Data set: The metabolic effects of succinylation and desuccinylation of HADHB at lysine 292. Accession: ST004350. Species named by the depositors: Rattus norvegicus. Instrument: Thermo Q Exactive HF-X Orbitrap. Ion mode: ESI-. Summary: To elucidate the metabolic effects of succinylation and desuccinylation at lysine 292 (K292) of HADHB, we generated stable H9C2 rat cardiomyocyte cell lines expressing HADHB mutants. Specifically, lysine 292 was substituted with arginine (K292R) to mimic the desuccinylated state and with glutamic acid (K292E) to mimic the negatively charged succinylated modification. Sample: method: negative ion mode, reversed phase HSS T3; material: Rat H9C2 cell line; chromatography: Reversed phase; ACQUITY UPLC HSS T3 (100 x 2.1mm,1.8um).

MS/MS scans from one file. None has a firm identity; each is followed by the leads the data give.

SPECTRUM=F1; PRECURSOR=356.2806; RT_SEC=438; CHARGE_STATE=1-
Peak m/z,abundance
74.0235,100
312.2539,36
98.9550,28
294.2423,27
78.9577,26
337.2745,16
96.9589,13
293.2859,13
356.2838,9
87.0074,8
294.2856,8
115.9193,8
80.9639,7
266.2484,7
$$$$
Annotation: [M-H]- of C20H39NO4; a weak lead is Thr-C16:0, CCCCCCCCCCCCCCCC(=O)NC(C(=O)O)C(C)O or something close to it.

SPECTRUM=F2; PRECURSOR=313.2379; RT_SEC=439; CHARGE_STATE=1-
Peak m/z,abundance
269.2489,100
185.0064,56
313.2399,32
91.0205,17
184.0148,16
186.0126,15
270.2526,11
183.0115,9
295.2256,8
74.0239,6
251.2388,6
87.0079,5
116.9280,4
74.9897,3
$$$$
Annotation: Composition C18H33O4-; not identified further.

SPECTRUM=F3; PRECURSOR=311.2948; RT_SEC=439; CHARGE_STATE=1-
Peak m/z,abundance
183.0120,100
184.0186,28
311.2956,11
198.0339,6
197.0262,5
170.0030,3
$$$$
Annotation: Best ion formula, uncertain: C20H39O2-.

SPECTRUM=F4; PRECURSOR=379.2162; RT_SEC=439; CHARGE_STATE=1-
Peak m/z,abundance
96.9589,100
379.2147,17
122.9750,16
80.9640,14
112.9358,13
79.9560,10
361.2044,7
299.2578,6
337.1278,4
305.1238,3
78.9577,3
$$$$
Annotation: Likely formula C18H36O6S ([M-H]-, ion C18H35O6S-).
Peak assignments: 80.9640: HO3S-; 96.9589: HO4S-; 122.9750: C2H3O4S-; 299.2578: C18H35O3-; 379.2147: C18H35O6S- (precursor)

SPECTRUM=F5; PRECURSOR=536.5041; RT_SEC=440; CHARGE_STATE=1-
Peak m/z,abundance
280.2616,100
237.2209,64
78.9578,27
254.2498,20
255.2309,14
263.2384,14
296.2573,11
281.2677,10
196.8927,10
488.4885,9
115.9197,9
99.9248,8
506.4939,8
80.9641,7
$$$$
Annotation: A weak lead: Cer 34:1;O2, C34H67NO3, [M-H]-. This ion alone may not settle the call.
Peak assignments: 237.2209: C16H29O-; 255.2309: C16H31O2-; 280.2616: C18H34NO-; 296.2573: C18H34NO2-

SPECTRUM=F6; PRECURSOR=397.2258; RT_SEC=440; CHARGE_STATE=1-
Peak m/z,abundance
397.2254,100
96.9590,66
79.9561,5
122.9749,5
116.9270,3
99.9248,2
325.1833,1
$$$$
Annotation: [M-H]- of C18H38O7S; a weak lead is 2-[2-(2-dodecoxyethoxy)ethoxy]ethyl hydrogen sulfate, CCCCCCCCCCCCOCCOCCOCCOS(=O)(=O)O or something close to it. Class: Organic sulfuric acids and derivatives.
Candidates for C18H38O7S [M-H]-, with the chance of each: 2-[2-(2-dodecoxyethoxy)ethoxy]ethyl hydrogen sulfate, CCCCCCCCCCCCOCCOCCOCCOS(=O)(=O)O: 0.59; other: 0.41
Peak assignments: 96.9590: HO4S-; 122.9749: C2H3O4S-; 397.2254: C18H37O7S- (precursor)

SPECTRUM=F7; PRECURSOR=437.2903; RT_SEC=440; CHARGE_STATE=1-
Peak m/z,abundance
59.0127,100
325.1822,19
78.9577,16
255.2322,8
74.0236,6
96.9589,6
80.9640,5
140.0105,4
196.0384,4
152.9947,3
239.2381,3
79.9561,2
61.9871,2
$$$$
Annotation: Low-mass fragments fit 74.0236 C2H4NO2-, 59.0127 C2H3O2-.

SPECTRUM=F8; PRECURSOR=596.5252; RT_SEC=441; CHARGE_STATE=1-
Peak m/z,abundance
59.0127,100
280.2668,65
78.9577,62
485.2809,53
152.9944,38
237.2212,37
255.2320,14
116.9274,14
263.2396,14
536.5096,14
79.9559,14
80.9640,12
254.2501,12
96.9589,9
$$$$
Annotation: Probably Cer 34:1;O2, C34H67NO3, as [M+CH3COO]-.
